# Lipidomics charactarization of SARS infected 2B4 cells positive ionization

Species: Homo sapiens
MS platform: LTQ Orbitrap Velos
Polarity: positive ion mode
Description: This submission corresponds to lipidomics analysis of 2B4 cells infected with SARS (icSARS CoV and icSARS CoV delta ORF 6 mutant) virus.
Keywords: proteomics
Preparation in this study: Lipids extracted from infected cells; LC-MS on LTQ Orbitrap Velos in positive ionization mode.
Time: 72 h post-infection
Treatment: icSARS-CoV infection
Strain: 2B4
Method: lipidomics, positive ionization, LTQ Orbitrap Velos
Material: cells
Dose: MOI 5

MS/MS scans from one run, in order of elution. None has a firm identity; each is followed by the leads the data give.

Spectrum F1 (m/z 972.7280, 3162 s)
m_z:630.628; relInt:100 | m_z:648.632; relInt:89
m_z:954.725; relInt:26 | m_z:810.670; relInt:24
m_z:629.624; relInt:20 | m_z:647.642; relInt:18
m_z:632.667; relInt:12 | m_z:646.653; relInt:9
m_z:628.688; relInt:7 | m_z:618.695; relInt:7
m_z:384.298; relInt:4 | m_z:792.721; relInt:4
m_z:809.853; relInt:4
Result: Probably Hex2Cer 42:2;O2, C54H101NO13, as [M+H]+.

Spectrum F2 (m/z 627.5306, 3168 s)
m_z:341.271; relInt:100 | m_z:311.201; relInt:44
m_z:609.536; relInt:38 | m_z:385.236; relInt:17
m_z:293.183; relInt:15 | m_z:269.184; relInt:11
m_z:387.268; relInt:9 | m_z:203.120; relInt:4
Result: Best ion formula, uncertain: C41H71O4+. A better scan would help confirm this.

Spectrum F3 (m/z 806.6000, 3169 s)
m_z:392.278; relInt:100; ion:C23H38NO4+ | m_z:421.303; relInt:52
m_z:415.293; relInt:49 | m_z:788.611; relInt:33
m_z:420.309; relInt:32; ion:C25H42NO4+ | m_z:446.320; relInt:31
m_z:422.289; relInt:26 | m_z:665.594; relInt:16; ion:C42H82O3P+
m_z:386.259; relInt:15 | m_z:184.012; relInt:14
m_z:418.282; relInt:14 | m_z:387.240; relInt:10
m_z:385.247; relInt:8; ion:C21H38O4P+ | m_z:389.265; relInt:4; ion:C24H37O4+
m_z:361.230; relInt:4
Result: Tentatively the lipid PE 42:4 (C47H86NO8P, [M+H-H2O]+). Estimated probability 0.51.

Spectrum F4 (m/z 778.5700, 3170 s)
m_z:392.248; relInt:100 | m_z:387.252; relInt:42; ion:C24H35O4+
m_z:760.557; relInt:18; ion:C45H79NO6P+ loss of H2O | m_z:637.541; relInt:17
m_z:735.524; relInt:9 | m_z:183.983; relInt:7
m_z:390.266; relInt:6 | m_z:418.266; relInt:6
m_z:393.242; relInt:5; ion:C26H33O3+ | m_z:420.281; relInt:5
Result: Best ion formula, uncertain: C45H81NO7P+. Likely class: Glycerophospholipids. A better scan would help confirm this. Estimated probability 0.86.

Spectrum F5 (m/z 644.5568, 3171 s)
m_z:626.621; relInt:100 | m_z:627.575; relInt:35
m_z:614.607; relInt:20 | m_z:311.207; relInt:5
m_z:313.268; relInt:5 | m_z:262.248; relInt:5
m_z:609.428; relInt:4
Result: Reads as inorganic or metal-containing ion. Estimated probability 0.80.

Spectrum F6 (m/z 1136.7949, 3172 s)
m_z:650.655; relInt:100; ion:C46H84N+ | m_z:974.740; relInt:28; ion:C58H102O11+•
m_z:632.629; relInt:19; ion:C42H82NO2+ | m_z:812.610; relInt:14
m_z:1118.653; relInt:5
Result: Best ion formula, uncertain: C60H114NO18+. Estimated probability 0.57.
Chance of each structure for C60H113NO18 [M+H]+: CCCCCCCCCCCCCC=CC(O)C(COC1OC(CO)C(OC2OC(CO)C(OC3OC(CO)C(O)C(O)C3O)C(O)C2O)C(O)C1O)NC(=O)CCCCCCCCCCCCCCCCCCCCCCC: 0.27; CCCCCCCCCCCCCC=CC(O)C(COC1OC(CO)C(O)C(OC2OC(CO)C(O)C(O)C2O)C1OC1OC(CO)C(O)C(O)C1O)NC(=O)CCCCCCCCCCCCCCCCCCCCCCC: 0.04; other: 0.69

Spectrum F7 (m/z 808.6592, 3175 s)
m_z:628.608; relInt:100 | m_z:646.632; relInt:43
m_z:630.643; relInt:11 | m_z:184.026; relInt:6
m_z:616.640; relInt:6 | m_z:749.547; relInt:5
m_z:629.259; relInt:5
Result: The ion is C48H90NO8+. A better scan would help confirm this.

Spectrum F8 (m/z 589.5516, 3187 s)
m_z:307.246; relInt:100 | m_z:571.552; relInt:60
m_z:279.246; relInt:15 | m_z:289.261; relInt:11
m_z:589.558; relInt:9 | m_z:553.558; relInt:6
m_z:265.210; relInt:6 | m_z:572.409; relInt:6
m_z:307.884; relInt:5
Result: The ion is C39H73O3+. A better scan would help confirm this. Some main peaks are unassigned, so the spectrum may be mixed.

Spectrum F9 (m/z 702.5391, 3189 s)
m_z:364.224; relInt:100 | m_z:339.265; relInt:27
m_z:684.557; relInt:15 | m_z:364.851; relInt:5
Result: The ion is C39H77NO7P+. A better scan would help confirm this.

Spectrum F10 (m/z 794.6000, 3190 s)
m_z:184.000; relInt:100; ion:C3H7NO6P+ | m_z:653.537; relInt:76
m_z:735.521; relInt:69 | m_z:406.273; relInt:13; ion:C27H36NO2+
m_z:639.566; relInt:5; ion:C43H75O3+ | m_z:614.677; relInt:4
m_z:776.575; relInt:4 | m_z:378.263; relInt:4; ion:C22H36NO4+
Result: Ion C46H85NO7P+, likely [M+H]+ of C46H84NO7P; structure open. Likely class: Glycerophospholipids. A better scan would help confirm this. Estimated probability 0.73.

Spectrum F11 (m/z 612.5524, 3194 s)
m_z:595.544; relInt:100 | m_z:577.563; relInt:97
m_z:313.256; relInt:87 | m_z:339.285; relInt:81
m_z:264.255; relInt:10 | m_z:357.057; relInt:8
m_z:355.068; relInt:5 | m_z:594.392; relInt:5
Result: The ion is C37H74NO5+. Some main peaks are unassigned, so the spectrum may be mixed.

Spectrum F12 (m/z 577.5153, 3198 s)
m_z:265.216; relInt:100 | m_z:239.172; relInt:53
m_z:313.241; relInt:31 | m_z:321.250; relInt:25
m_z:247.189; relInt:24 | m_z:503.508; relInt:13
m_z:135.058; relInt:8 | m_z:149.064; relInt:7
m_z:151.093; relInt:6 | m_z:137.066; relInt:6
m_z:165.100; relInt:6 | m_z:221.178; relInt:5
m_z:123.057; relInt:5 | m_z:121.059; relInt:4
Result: Best ion formula, uncertain: C37H69O4+. A better scan would help confirm this.

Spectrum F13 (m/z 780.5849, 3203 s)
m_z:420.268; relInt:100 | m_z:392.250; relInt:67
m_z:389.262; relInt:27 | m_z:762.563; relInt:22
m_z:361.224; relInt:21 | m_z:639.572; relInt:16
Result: Best ion formula, uncertain: C45H83NO7P+.

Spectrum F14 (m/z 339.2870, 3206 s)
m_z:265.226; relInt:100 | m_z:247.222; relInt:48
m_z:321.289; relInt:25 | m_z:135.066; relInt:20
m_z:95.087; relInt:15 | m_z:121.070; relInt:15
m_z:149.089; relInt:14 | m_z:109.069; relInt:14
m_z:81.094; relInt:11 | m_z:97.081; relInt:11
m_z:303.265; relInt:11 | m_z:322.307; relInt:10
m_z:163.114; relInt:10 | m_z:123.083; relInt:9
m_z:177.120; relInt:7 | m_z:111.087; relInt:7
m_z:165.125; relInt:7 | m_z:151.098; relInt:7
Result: The ion is C21H39O3+. A better scan would help confirm this. Some main peaks are unassigned, so the spectrum may be mixed.

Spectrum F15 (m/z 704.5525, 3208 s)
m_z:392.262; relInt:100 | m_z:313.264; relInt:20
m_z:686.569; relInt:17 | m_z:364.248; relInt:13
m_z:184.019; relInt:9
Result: The ion is C39H79NO7P+. A better scan would help confirm this.

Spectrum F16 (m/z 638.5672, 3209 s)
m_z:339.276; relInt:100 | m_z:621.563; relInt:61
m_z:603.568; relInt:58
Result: Best ion formula, uncertain: C39H76NO5+. Likely class: Glycerolipids. A better scan would help confirm this. Estimated probability 0.85.

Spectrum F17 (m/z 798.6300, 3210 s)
m_z:183.994; relInt:100 | m_z:657.568; relInt:67
m_z:739.551; relInt:35 | m_z:738.555; relInt:26; ion:C43H79O7P+•
m_z:184.992; relInt:4
Result: Best ion formula, uncertain: C46H89NO7P+. A better scan would help confirm this. Estimated probability 0.68.

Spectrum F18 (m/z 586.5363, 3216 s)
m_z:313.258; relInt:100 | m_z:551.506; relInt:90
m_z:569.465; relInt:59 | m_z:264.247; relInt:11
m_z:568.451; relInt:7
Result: Best ion formula, uncertain: C35H72NO5+. A better scan would help confirm this.

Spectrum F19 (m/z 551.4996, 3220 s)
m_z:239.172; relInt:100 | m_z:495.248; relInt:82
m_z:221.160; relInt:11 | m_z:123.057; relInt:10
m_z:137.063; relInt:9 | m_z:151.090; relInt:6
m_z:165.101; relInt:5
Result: The ion is C35H67O4+. A better scan would help confirm this.

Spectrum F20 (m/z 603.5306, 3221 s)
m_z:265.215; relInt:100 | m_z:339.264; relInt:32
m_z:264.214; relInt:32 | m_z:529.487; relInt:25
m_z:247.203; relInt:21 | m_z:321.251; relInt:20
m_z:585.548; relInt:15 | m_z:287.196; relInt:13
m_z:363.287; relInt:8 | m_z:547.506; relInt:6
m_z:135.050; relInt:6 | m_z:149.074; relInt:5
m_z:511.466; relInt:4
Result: Best ion formula, uncertain: C39H71O4+. A better scan would help confirm this.

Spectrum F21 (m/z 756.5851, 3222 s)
m_z:364.236; relInt:100 | m_z:390.266; relInt:67
m_z:392.269; relInt:61 | m_z:393.306; relInt:45
m_z:418.276; relInt:41 | m_z:738.567; relInt:38
m_z:365.268; relInt:19; ion:C22H37O4+ | m_z:367.305; relInt:18
m_z:615.581; relInt:12; ion:C38H80O3P+ | m_z:339.248; relInt:8
m_z:697.500; relInt:6 | m_z:446.308; relInt:4
m_z:184.014; relInt:4; ion:C7H7NO3P+
Result: Best ion formula, uncertain: C43H83NO7P+. A better scan would help confirm this. Estimated probability 0.84.

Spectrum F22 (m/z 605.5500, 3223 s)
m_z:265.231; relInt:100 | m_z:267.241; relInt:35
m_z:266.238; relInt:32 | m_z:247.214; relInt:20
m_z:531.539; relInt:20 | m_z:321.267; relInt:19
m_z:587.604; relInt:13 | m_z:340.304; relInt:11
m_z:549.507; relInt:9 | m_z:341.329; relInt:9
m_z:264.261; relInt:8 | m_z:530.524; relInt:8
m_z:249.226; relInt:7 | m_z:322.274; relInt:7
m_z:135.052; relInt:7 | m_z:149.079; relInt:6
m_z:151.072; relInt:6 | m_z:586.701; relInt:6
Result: Best ion formula, uncertain: C39H73O4+. A better scan would help confirm this.

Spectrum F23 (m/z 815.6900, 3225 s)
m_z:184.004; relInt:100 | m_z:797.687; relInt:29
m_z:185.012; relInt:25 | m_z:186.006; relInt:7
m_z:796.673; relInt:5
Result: Best ion formula, uncertain: C51H92NO6+. The selected precursor is its M+1 isotope peak.

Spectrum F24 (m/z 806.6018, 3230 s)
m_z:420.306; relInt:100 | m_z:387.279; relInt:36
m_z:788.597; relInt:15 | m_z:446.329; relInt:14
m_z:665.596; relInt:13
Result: The ion is C47H85NO7P+. A better scan would help confirm this.

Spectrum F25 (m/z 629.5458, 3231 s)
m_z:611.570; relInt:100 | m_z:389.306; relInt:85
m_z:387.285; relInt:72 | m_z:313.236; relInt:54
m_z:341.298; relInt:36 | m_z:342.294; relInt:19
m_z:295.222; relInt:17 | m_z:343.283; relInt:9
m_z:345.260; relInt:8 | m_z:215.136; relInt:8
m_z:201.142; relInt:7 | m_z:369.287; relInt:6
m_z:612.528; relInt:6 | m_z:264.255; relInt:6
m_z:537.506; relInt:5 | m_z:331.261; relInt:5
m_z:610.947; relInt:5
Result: Best ion formula, uncertain: C41H73O4+. A better scan would help confirm this. Some main peaks are unassigned, so the spectrum may be mixed.
